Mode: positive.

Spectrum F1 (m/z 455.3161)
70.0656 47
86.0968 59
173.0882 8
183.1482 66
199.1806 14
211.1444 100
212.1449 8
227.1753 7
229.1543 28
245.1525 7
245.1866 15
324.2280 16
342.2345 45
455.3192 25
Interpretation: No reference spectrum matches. Formula: undetermined. Low-mass fragments fit 86.0968 C5H12N+, 70.0656 C4H8N+. Retention time: 221 s.

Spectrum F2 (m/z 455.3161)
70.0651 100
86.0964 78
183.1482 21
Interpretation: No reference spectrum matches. Formula: undetermined. Low-mass fragments fit 86.0964 C5H12N+, 70.0651 C4H8N+. Retention time: 221 s.

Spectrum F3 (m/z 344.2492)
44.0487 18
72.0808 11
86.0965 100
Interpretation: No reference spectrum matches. Formula: undetermined. Low-mass fragments fit 86.0965 C5H12N+, 72.0808 C4H10N+, 44.0487 C2H6N+. Retention time: 222 s.

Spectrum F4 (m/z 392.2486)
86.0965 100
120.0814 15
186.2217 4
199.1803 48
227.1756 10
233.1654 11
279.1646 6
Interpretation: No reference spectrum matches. Formula: undetermined. Low-mass fragments fit 120.0814 C8H10N+, 86.0965 C5H12N+. Retention time: 222 s.

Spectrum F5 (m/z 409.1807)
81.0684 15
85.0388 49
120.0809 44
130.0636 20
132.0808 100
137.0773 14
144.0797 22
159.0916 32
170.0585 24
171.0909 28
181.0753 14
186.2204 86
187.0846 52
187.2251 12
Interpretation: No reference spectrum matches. Formula: undetermined. Low-mass fragments fit 171.0909 C11H11N2+, 132.0808 C9H10N+, 120.0809 C8H10N+, 85.0388 C3H5N2O+. Retention time: 223 s.

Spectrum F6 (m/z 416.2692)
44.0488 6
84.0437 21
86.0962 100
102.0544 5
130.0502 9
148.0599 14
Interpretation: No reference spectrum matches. Formula: undetermined. Low-mass fragments fit 130.0502 C5H8NO3+, 86.0962 C5H12N+, 84.0437 C4H6NO+, 44.0488 C2H6N+. Retention time: 223 s.

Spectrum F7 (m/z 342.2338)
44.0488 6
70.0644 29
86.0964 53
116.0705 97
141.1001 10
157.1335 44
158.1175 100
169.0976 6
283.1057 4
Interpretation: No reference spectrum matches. Formula: undetermined. Low-mass fragments fit 116.0705 C5H10NO2+, 86.0964 C5H12N+, 70.0644 C4H8N+, 44.0488 C2H6N+. Retention time: 223 s.

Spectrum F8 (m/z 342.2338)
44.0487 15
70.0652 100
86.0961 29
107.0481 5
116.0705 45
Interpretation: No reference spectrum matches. Formula: undetermined. Low-mass fragments fit 116.0705 C5H10NO2+, 86.0961 C5H12N+, 70.0652 C4H8N+, 44.0487 C2H6N+. Retention time: 223 s.

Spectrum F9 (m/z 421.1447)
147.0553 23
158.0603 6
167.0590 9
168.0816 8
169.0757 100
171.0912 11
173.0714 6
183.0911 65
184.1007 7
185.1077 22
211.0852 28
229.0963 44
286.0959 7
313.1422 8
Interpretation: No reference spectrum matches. Candidate ion formulas, none certain: C16H25N2O11+, score 0.41. Low-mass fragments fit 171.0912 C11H11N2+, 168.0816 C12H10N+. Retention time: 224 s.

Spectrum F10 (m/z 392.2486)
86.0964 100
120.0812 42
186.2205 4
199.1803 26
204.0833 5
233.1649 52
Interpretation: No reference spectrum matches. Formula: undetermined. Low-mass fragments fit 120.0812 C8H10N+, 86.0964 C5H12N+. Retention time: 224 s.

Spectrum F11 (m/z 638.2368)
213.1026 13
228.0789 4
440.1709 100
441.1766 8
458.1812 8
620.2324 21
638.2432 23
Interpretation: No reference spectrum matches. Candidate ion formulas, none certain: C25H40N3O16+, score 0.14. Retention time: 224 s.

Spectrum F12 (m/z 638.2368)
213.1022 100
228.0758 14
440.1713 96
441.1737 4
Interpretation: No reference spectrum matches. Candidate ion formulas, none certain: C25H40N3O16+, score 0.12. Retention time: 224 s.

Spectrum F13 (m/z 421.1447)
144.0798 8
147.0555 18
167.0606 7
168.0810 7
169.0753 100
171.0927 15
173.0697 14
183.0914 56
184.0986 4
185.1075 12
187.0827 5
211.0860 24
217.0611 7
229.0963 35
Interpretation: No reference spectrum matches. Candidate ion formulas, none certain: C16H25N2O11+, score 0.28. Low-mass fragments fit 144.0798 C10H10N+. Retention time: 225 s.

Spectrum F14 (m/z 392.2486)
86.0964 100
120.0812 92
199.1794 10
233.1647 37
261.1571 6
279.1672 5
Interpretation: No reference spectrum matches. Formula: undetermined. Low-mass fragments fit 120.0812 C8H10N+, 86.0964 C5H12N+. Retention time: 225 s.

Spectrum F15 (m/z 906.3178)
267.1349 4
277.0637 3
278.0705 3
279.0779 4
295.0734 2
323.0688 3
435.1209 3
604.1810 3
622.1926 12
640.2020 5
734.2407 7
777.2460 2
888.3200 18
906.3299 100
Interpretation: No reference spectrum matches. Formula: undetermined. Retention time: 226 s.

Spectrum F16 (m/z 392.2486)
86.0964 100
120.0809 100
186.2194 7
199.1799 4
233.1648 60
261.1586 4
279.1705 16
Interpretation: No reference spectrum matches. Formula: undetermined. Low-mass fragments fit 120.0809 C8H10N+, 86.0964 C5H12N+. Retention time: 226 s.

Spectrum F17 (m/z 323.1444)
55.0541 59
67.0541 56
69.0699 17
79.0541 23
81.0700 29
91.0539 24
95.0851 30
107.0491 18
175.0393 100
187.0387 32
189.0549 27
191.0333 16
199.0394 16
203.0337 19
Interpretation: Best ion formula, uncertain: C15H24NaO6+. The call may need more than this one scan. Confidence 0.60. Retention time: 227 s.
Assigned peaks: 175.0393 C10H7O3+ (C5H17NaO3 lost) | 107.0491 C7H7O+ | 95.0851 C7H11+ | 91.0539 C7H7+ | 81.0700 C6H9+ | 79.0541 C6H7+ | 69.0699 C5H9+ | 67.0541 C5H7+ | 55.0541 C4H7+

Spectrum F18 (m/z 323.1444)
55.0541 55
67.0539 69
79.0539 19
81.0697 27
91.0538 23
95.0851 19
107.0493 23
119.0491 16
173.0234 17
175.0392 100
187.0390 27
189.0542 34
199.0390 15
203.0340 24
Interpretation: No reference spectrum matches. Formula: undetermined. Low-mass fragments fit 107.0493 C7H7O+, 95.0851 C7H11+, 91.0538 C7H7+, 81.0697 C6H9+, 79.0539 C6H7+, 67.0539 C5H7+, 55.0541 C4H7+. Retention time: 228 s.

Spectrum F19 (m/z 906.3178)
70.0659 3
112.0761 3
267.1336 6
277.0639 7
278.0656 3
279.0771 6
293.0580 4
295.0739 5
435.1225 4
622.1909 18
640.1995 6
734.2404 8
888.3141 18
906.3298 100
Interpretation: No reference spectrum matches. Formula: undetermined. Low-mass fragments fit 112.0761 C6H10NO+, 70.0659 C4H8N+. Retention time: 230 s.

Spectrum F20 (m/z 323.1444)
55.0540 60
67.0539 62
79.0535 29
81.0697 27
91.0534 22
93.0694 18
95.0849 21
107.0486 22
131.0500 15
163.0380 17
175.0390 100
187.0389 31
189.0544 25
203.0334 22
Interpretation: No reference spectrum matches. Formula: undetermined. Low-mass fragments fit 95.0849 C7H11+, 93.0694 C7H9+, 91.0534 C7H7+, 81.0697 C6H9+, 79.0535 C6H7+, 67.0539 C5H7+, 55.0540 C4H7+. Retention time: 232 s.

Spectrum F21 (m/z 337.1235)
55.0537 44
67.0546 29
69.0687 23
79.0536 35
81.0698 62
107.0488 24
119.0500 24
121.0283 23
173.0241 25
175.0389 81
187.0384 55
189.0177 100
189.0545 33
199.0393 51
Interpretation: Likely metal adduct ion. Confidence 0.54. Retention time: 234 s.

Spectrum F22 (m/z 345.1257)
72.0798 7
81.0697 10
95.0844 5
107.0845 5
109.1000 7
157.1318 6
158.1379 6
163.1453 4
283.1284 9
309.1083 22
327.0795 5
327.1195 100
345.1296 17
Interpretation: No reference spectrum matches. Formula: undetermined. Low-mass fragments fit 81.0697 C6H9+, 72.0798 C4H10N+. Retention time: 234 s.

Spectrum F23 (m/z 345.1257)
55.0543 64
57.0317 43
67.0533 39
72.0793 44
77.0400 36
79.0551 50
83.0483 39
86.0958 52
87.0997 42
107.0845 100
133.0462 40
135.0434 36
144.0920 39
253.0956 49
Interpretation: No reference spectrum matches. Formula: undetermined. Low-mass fragments fit 86.0958 C5H12N+, 79.0551 C6H7+, 55.0543 C4H7+. Retention time: 234 s.

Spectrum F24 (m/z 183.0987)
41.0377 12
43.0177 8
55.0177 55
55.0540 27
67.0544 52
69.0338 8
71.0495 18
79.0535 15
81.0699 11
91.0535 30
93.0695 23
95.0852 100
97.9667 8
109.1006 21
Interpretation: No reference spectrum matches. Candidate ion formulas, none certain: C8H16NaO3+, score 0.09. Low-mass fragments fit 71.0495 C4H7O+, 55.0540 C4H7+, 43.0177 C2H3O+, 41.0377 C3H5+. Retention time: 235 s.

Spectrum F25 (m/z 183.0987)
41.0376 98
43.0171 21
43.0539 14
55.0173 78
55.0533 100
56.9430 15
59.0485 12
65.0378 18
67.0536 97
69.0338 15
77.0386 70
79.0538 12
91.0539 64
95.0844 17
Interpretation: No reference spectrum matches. Formula: undetermined. Low-mass fragments fit 59.0485 C3H7O+, 55.0533 C4H7+, 43.0539 C3H7+, 43.0171 C2H3O+, 41.0376 C3H5+. Retention time: 235 s.

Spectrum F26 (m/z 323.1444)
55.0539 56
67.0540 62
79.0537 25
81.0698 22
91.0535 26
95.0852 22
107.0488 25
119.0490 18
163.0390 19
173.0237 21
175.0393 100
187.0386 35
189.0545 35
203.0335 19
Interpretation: Best ion formula, uncertain: C15H24NaO6+. The call may need more than this one scan. Confidence 0.59. Retention time: 235 s.
Assigned peaks: 175.0393 C10H7O3+ (C5H17NaO3 lost) | 163.0390 C9H7O3+ (C6H17NaO3 lost) | 119.0490 C8H7O+ | 107.0488 C7H7O+ | 95.0852 C7H11+ | 91.0535 C7H7+ | 81.0698 C6H9+ | 79.0537 C6H7+ | 67.0540 C5H7+ | 55.0539 C4H7+

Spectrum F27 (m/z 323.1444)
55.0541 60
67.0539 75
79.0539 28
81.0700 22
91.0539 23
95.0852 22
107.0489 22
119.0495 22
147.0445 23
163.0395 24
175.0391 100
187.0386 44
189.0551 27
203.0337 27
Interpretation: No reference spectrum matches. Formula: undetermined. Low-mass fragments fit 95.0852 C7H11+, 91.0539 C7H7+, 81.0700 C6H9+, 79.0539 C6H7+, 67.0539 C5H7+, 55.0541 C4H7+. Retention time: 236 s.

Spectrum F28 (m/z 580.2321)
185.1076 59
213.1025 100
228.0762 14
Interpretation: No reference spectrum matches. Candidate ion formulas, none certain: C23H38N3O14+, score 0.09. Retention time: 237 s.

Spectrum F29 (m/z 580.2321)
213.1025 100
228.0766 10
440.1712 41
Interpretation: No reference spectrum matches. Candidate ion formulas, none certain: C23H38N3O14+, score 0.10. Retention time: 238 s.

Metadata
Organism or sample type: Penicillium atrosanguineum
Acquired on: 6545 Q-TOF LC/MS
Preparation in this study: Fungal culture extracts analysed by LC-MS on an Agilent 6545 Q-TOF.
Study design: Penicillium atrosanguineum was grown on various growth media and carbon sources to find what triggers production of the radical phoenicin. Extracts were analysed by LC-MS and molecular networking.
Data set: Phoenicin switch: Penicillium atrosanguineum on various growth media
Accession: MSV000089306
